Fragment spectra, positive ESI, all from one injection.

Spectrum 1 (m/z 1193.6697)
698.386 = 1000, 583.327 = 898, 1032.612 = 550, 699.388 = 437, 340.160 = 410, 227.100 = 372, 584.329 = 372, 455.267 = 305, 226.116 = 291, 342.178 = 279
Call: Formula: undetermined. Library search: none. RT = 324 s

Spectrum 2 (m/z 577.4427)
577.443 = 1000 (C33H62NaO6+ (precursor)), 383.313 = 534, 405.299 = 204 (C23H42NaO4+), 155.141 = 193, 384.317 = 175, 406.292 = 55, 385.320 = 51, 575.420 = 40, 95.084 = 31, 156.151 = 29
Call: Tentative composition C33H62NaO6+. RT = 699 s

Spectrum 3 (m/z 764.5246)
184.072 = 1000 (C9H12O4+•), 764.523 = 115 (C41H76NNaO8P+ (precursor)), 164.007 = 106, 601.517 = 97, 623.502 = 95, 185.073 = 86, 761.496 = 63, 761.593 = 61, 624.507 = 57 (C35H72NNaO4P+), 721.481 = 57 (C39H71NaO8P+ (C2H5N lost))
Call: Tentative composition C41H76NNaO8P+. Likely class: Glycerophospholipids. Confidence 0.58. RT = 579 s

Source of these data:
Source given for the study: food fermentation metagenome
MS platform: maXis
Preparation in this study: Standard ethanol extraction; C18 reversed-phase UHPLC, Bruker maXis Impact QTOF, positive polarity LC-MS/MS.
Study design: Untargeted metabolomics survey of fermented liquids, beverages and infant formulas from the Global FoodOmics project, extracted with ethanol. The runs cover many different food types with no treatment design; blanks and standard mixes are included.
This injection: extract: ethanol; food category: Infant_formula_NFS; method: C18 RP-UHPLC, positive polarity, maXis Impact
Dataset: GFOP - Food - Plate18 fermentedLQ
Accession: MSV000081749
